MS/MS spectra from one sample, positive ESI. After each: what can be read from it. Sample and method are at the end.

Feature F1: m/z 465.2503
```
m/z = 385.2892 I = 999 ion = C20H42NaO5+ (SO3 lost)
m/z = 386.2934 I = 446
m/z = 458.1686 I = 285
m/z = 237.1791 I = 138
m/z = 251.1996 I = 119
m/z = 309.2755 I = 119 ion = C18H38NaO2+
m/z = 459.1595 I = 116
m/z = 375.2683 I = 97
m/z = 310.1952 I = 90
m/z = 423.2382 I = 85 ion = C20H39O7S+ (H3NaO lost)
```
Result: Tentatively CCCCCCCCCCCCOCCOCCOCCOCCOS(=O)(=O)O or a related isomer (C20H42O8S, [M+Na]+). This scan alone may not settle the call. Confidence 0.59. Observed at 363 s.
Ranked candidates for C20H42O8S [M+Na]+: CCCCCCCCCCCCOCCOCCOCCOCCOS(=O)(=O)O 0.59; not listed 0.41

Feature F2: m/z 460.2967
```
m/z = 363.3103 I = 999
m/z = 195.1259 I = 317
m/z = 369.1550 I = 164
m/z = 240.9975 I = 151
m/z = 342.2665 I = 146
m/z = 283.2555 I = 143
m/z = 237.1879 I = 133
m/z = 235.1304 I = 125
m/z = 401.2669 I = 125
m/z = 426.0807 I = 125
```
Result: Tentative composition C20H46NO8S+. This scan alone may not settle the call. Observed at 364 s.

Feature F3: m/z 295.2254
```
m/z = 277.2177 I = 999 ion = C18H29O2+ (H2O lost)
m/z = 179.1431 I = 524 ion = C12H19O+
m/z = 295.2282 I = 239 ion = C18H31O3+ (precursor)
m/z = 278.2172 I = 201
m/z = 135.1197 I = 189
m/z = 99.0780 I = 164
m/z = 259.2061 I = 112 ion = C18H27O+ (2 H2O lost)
m/z = 180.1496 I = 107
m/z = 221.1176 I = 103
m/z = 109.0992 I = 96
```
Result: C18H31O3+; most likely C18H30O3 as [M+H]+. No structure assigned. This scan alone may not settle the call. Confidence 0.79. Observed at 365 s.

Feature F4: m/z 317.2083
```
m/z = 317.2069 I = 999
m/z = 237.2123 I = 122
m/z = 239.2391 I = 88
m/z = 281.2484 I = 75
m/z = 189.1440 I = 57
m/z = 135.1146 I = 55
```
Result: The ion is C18H30NaO3+. This ion alone may not settle the call. Observed at 366 s.

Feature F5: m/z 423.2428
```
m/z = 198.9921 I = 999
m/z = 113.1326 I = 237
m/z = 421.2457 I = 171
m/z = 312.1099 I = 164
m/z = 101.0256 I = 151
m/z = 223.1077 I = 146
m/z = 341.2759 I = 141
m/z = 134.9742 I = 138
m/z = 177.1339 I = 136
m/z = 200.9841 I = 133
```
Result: Tentative composition C20H39O7S+. Observed at 367 s.

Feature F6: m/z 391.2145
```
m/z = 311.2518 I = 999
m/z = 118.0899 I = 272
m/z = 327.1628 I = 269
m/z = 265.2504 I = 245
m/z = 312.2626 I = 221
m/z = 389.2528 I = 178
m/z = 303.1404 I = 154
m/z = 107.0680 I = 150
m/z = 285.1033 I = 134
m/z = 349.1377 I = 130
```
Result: Tentative composition C17H36NaO6S+. This ion alone may not settle the call. Some main peaks are unassigned, so the spectrum may be mixed. Observed at 376 s.

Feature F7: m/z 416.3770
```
m/z = 416.3716 I = 999 ion = C24H50NO4+ (precursor)
m/z = 297.2788 I = 859 ion = C19H37O2+
m/z = 298.2832 I = 130
m/z = 102.0656 I = 37
m/z = 175.1091 I = 33
m/z = 411.1047 I = 29
m/z = 97.0998 I = 28
m/z = 299.2830 I = 28
m/z = 380.0891 I = 21
```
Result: Tentative composition C24H50NO4+. Confidence 0.75. Observed at 377 s.
Ranked candidates for C24H50NO4 [M]+: CCCCCCCCCCCCCCCCC(=O)OCC[N+](C)(CCO)CCO (in silico) 0.11; not listed 0.89

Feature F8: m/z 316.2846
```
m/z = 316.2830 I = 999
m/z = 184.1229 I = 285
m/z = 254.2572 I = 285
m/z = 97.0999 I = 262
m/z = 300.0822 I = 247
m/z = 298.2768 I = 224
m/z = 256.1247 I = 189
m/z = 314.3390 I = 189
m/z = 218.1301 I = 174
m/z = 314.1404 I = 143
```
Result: Tentative composition C18H38NO3+. Observed at 380 s.

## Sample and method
Organism: Homo sapiens
MS platform: maXis
Preparation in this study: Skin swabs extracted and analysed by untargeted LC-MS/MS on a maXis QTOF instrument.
Clinical group: psoriasis
Material: skin swab
Study: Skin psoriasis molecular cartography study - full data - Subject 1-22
